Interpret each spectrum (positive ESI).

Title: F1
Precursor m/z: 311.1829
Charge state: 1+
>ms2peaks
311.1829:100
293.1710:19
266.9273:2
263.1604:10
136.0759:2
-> Best ion formula, uncertain: C15H28NaO5+. It comes off at 154 s.

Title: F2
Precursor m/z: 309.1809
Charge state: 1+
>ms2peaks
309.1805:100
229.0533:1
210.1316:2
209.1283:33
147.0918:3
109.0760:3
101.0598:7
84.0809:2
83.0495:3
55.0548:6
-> Best ion formula, uncertain: C16H25N2O4+. It comes off at 142 s.
Assigned peaks: 309.1805 C16H25N2O4+ precursor; 209.1283 C11H17N2O2+; 147.0918 C9H11N2+; 109.0760 C6H9N2+; 101.0598 C5H9O2+; 84.0809 C5H10N+; 83.0495 C5H7O+; 55.0548 C4H7+

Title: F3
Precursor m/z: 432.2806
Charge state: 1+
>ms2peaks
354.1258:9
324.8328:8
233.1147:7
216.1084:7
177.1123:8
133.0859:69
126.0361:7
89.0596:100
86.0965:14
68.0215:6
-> Likely Nonaethylene glycol, OCCOCCOCCOCCOCCOCCOCCOCCOCCO (C18H38O10, [M+NH4]+). Likely class: Organooxygen compounds. It comes off at 158 s.
Candidates for C18H38O10 [M+NH4]+, with the chance of each: Nonaethylene glycol, OCCOCCOCCOCCOCCOCCOCCOCCOCCO (83%); something else (17%)
Assigned peaks: 177.1123 C8H17O4+; 133.0859 C6H13O3+; 89.0596 C4H9O2+

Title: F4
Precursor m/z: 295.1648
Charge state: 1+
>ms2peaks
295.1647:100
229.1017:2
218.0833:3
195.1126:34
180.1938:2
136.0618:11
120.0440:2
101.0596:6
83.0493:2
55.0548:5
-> Ion formula C15H23N2O4+; adduct and structure open. A better scan would help confirm this. It comes off at 129 s.
Assigned peaks: 295.1647 C15H23N2O4+ precursor; 195.1126 C10H15N2O2+; 120.0440 C7H6NO+; 101.0596 C5H9O2+; 83.0493 C5H7O+; 55.0548 C4H7+

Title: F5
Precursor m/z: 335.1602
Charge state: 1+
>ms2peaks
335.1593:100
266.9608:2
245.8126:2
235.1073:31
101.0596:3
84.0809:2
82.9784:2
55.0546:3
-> Best ion formula, uncertain: C17H23N2O5+. A better scan would help confirm this. It comes off at 145 s.
Candidates for C17H22N2O5 [M+H]+, with the chance of each: tert-butyl 2-(4-nitrobenzoyl)piperidine-1-carboxylate, CC(C)(C)OC(=O)N1CCCCC1C(=O)c1ccc([N+](=O)[O-])cc1 (15%); something else (85%)
Assigned peaks: 335.1593 C17H23N2O5+ precursor; 235.1073 C12H15N2O3+; 101.0596 C5H9O2+; 84.0809 C5H10N+; 55.0546 C4H7+

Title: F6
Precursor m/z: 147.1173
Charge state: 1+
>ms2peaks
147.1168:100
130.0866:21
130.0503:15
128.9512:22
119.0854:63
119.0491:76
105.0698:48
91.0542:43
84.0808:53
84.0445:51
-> Mass differences fit C2H4 to 119.0854, C3H6 to 105.0698, C4H8 to 91.0542. By mass alone: 119.0854 C9H11+, 105.0698 C8H9+, 91.0542 C7H7+. It comes off at 158 s.

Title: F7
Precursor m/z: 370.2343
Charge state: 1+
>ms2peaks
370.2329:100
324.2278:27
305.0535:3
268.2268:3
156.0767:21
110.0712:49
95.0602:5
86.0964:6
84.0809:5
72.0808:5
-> Best ion formula, uncertain: C18H32N3O5+. Likely class: Carboxylic acids and derivatives. It comes off at 155 s.
Assigned peaks: 370.2329 C18H32N3O5+ precursor; 324.2278 C17H30N3O3+; 268.2268 C16H30NO2+; 156.0767 C6H10N3O2+; 110.0712 C5H8N3+; 95.0602 C5H7N2+; 86.0964 C5H12N+; 84.0809 C5H10N+; 72.0808 C4H10N+

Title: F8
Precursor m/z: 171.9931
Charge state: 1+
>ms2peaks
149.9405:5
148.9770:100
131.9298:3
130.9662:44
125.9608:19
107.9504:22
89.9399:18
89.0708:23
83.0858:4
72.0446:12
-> Reads as inorganic or metal-containing ion. It comes off at 143 s.

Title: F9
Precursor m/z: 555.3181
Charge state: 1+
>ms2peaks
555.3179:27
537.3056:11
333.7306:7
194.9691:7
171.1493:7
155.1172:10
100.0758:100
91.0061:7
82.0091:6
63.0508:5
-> By mass alone: 171.1493 C9H19N2O+, 100.0758 C5H10NO+. It comes off at 149 s.

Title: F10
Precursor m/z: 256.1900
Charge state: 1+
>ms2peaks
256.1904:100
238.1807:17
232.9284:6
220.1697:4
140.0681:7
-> Best ion formula, uncertain: C14H26NO3+. It comes off at 128 s.
Assigned peaks: 256.1904 C14H26NO3+ precursor; 238.1807 C14H24NO2+; 220.1697 C14H22NO+

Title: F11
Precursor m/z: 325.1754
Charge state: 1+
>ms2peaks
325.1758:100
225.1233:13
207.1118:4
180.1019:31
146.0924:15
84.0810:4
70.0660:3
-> Best ion formula, uncertain: C16H25N2O5+. A better scan would help confirm this. It comes off at 152 s.
Assigned peaks: 325.1758 C16H25N2O5+ precursor; 225.1233 C11H17N2O3+; 207.1118 C11H15N2O2+; 180.1019 C10H14NO2+; 84.0810 C5H10N+; 70.0660 C4H8N+

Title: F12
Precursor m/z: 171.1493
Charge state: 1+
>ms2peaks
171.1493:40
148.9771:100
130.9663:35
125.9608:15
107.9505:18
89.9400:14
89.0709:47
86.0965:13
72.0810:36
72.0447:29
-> Best ion formula, uncertain: C9H19N2O+. Much of the strong signal is not assigned to this ion. It comes off at 152 s.

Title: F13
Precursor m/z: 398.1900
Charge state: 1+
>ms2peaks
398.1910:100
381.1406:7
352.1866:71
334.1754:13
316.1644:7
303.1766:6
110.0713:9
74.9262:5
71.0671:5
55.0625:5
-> Best ion formula, uncertain: C18H28N3O7+. It comes off at 135 s.
Assigned peaks: 398.1910 C18H28N3O7+ precursor; 352.1866 C17H26N3O5+; 334.1754 C17H24N3O4+; 316.1644 C17H22N3O3+; 110.0713 C5H8N3+

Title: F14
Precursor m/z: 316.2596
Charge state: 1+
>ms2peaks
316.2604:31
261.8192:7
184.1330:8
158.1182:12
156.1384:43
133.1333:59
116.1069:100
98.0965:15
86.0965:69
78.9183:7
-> Formula candidates: C16H34N3O3+, score 0.57. The first would be C16H33N3O3 as [M+H]+. If C16H34N3O3+: fragments: 184.1330 C10H18NO2+, 158.1182 C8H16NO2+, 156.1384 C9H18NO+, 133.1333 C6H17N2O+, 116.1069 C6H14NO+, 98.0965 C6H12N+, 86.0965 C5H12N+. It comes off at 142 s.

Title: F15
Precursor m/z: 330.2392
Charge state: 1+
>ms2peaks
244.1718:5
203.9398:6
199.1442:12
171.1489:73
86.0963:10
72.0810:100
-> C16H32N3O4+; most likely C16H31N3O4 as [M+H]+. No structure assigned. It comes off at 154 s.
Candidates for C16H31N3O4 [M+H]+, with the chance of each: Val-Val-Leu, CC(C)CC(NC(=O)C(NC(=O)C(N)C(C)C)C(C)C)C(=O)O (29%); Val-Val-Ile, CCC(C)C(NC(=O)C(NC(=O)C(N)C(C)C)C(C)C)C(=O)O (18%); something else (53%)
Assigned peaks: 199.1442 C10H19N2O2+; 171.1489 C9H19N2O+; 86.0963 C5H12N+; 72.0810 C4H10N+

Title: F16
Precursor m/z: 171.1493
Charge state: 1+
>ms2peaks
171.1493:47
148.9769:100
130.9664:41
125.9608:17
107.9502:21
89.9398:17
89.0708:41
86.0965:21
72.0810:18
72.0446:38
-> Best ion formula, uncertain: C9H19N2O+. Much of the strong signal is not assigned to this ion. It comes off at 132 s.

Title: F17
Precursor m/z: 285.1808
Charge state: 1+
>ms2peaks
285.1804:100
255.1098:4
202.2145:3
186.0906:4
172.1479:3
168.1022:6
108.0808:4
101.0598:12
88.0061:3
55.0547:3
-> C14H25N2O4+; most likely C14H24N2O4 as [M+H]+. No structure assigned. A better scan would help confirm this. It comes off at 139 s.
Assigned peaks: 285.1804 C14H25N2O4+ precursor; 186.0906 C12H12NO+; 168.1022 C9H14NO2+; 108.0808 C7H10N+; 101.0598 C5H9O2+; 55.0547 C4H7+

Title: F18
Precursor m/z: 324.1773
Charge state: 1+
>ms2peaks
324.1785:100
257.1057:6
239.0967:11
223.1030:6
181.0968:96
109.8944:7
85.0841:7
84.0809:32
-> Best ion formula, uncertain: C15H27NNaO5+. This ion alone may not settle the call. It comes off at 159 s.

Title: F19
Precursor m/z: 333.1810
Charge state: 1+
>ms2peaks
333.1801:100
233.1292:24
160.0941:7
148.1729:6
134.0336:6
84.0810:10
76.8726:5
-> C18H25N2O4+; most likely C18H24N2O4 as [M+H]+. No structure assigned. It comes off at 151 s.
Assigned peaks: 333.1801 C18H25N2O4+ precursor; 233.1292 C13H17N2O2+; 84.0810 C5H10N+

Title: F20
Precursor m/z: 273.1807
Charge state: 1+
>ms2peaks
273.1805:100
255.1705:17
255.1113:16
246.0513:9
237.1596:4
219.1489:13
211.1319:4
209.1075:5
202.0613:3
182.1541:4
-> Best ion formula, uncertain: C13H25N2O4+. It comes off at 146 s.
Assigned peaks: 273.1805 C13H25N2O4+ precursor; 255.1705 C13H23N2O3+; 237.1596 C13H21N2O2+; 219.1489 C13H19N2O+; 211.1319 C12H19O3+; 182.1541 C11H20NO+

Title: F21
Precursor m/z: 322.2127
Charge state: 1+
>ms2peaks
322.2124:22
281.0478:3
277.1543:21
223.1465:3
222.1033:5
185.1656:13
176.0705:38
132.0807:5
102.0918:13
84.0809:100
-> Mass differences fit C2H7N to 277.1543. Formula candidates: C17H28N3O3+, score 0.67. The first would be C17H27N3O3 as [M+H]+. If C17H28N3O3+: assigned ions: 277.1543 C15H21N2O3+, 185.1656 C10H21N2O+, 176.0705 C10H10NO2+, 132.0807 C9H10N+, 102.0918 C5H12NO+, 84.0809 C5H10N+. It comes off at 161 s.

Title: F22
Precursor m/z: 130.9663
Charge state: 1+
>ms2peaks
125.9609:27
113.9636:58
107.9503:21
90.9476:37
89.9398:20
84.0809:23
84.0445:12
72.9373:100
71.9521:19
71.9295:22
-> Reads as inorganic or metal-containing ion. It comes off at 148 s.

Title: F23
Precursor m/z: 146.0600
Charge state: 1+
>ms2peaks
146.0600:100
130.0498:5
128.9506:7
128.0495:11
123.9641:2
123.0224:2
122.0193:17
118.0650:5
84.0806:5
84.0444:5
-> Ion formula C9H8NO+; adduct and structure open. It comes off at 137 s.

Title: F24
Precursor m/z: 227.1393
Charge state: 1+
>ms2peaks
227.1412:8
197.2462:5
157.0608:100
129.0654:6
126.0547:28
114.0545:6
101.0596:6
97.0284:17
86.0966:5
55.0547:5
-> Tentatively pentobarbital, CCCC(C)C1(CC)C(=O)NC(=O)NC1=O (C11H18N2O3, [M+H]+). It comes off at 137 s.
Candidates for C11H18N2O3 [M+H]+, with the chance of each: pentobarbital, CCCC(C)C1(CC)C(=O)NC(=O)NC1=O (62%); Amobarbital, CCC1(CCC(C)C)C(=O)N=C(O)NC1=O (14%); 5-ethyl-5-pentan-3-yl-1,3-diazinane-2,4,6-trione, CCC(CC)C1(CC)C(=O)NC(=O)NC1=O (8%); something else (16%)
Assigned peaks: 227.1412 C11H19N2O3+ precursor; 157.0608 C6H9N2O3+; 129.0654 C5H9N2O2+; 126.0547 C6H8NO2+; 114.0545 C5H8NO2+; 101.0596 C5H9O2+; 97.0284 C5H5O2+; 86.0966 C5H12N+; 55.0547 C4H7+

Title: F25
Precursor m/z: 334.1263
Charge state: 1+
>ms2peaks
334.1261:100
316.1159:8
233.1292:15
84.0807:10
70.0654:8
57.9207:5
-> Best ion formula, uncertain: C15H21NNaO6+. A better scan would help confirm this. It comes off at 153 s.
Assigned peaks: 334.1261 C15H21NNaO6+ precursor; 316.1159 C15H19NNaO5+; 84.0807 C5H10N+; 70.0654 C4H8N+

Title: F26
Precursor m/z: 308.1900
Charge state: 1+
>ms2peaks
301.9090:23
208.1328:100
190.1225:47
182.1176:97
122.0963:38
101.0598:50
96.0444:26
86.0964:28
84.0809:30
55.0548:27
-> By mass alone: 122.0963 C8H12N+, 101.0598 C5H9O2+, 96.0444 C5H6NO+, 86.0964 C5H12N+, 84.0809 C5H10N+, 55.0548 C4H7+. It comes off at 156 s.

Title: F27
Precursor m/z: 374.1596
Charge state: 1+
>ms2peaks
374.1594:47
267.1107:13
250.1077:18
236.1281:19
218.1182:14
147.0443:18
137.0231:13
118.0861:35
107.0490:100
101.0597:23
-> Best ion formula, uncertain: C20H24NO6+. It comes off at 159 s.
Candidates for C20H23NO6 [M+H]+, with the chance of each: O=C(O)CCCCNC(Cc1ccc(O)cc1)C(=O)c1ccc(O)cc1O (in silico) (12%); something else (88%)
Assigned peaks: 374.1594 C20H24NO6+ precursor; 267.1107 C13H17NO5+•; 250.1077 C13H16NO4+; 236.1281 C13H18NO3+; 218.1182 C13H16NO2+; 147.0443 C9H7O2+; 137.0231 C7H5O3+; 118.0861 C5H12NO2+; 107.0490 C7H7O+; 101.0597 C5H9O2+

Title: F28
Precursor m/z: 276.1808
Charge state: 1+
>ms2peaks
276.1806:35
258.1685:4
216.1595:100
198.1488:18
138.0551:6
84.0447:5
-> Best ion formula, uncertain: C13H26NO5+. It comes off at 135 s.
Assigned peaks: 276.1806 C13H26NO5+ precursor; 216.1595 C11H22NO3+; 198.1488 C11H20NO2+; 138.0551 C7H8NO2+; 84.0447 C4H6NO+

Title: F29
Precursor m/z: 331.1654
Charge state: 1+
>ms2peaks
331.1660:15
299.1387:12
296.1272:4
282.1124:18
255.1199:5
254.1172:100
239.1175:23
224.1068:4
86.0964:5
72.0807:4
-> Best ion formula, uncertain: C18H23N2O4+. It comes off at 144 s.
Assigned peaks: 331.1660 C18H23N2O4+ precursor; 299.1387 C17H19N2O3+; 282.1124 C17H16NO3+; 254.1172 C16H16NO2+; 239.1175 C15H15N2O+; 224.1068 C15H14NO+; 86.0964 C5H12N+

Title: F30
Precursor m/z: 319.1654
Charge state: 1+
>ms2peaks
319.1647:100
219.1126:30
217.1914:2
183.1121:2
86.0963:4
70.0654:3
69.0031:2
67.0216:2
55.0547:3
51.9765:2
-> C17H23N2O4+; most likely C17H22N2O4 as [M+H]+. No structure assigned. A better scan would help confirm this. It comes off at 134 s.
Assigned peaks: 319.1647 C17H23N2O4+ precursor; 219.1126 C12H15N2O2+; 183.1121 C9H15N2O2+; 86.0963 C5H12N+; 70.0654 C4H8N+; 55.0547 C4H7+

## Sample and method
Species: Rattus
MS platform: Q Exactive
Preparation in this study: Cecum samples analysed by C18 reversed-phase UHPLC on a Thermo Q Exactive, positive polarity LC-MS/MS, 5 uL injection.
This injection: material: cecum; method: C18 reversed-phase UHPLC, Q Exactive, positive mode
Dataset: SEED - Rat Cecum
Accession: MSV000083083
